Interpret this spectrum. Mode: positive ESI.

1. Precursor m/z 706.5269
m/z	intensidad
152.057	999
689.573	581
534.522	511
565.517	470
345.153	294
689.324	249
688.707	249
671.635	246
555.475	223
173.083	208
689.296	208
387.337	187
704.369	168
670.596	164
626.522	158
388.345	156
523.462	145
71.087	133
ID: Small ions: 71.087 C5H11+. No confident formula. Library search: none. RT 692 s.

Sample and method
Source given for the study: unidentified soil organisms
MS platform: TripleTOF 5600
Material: soil
Method: positive mode, TripleTOF 5600
Dataset: Nitrogen deposition soil samples
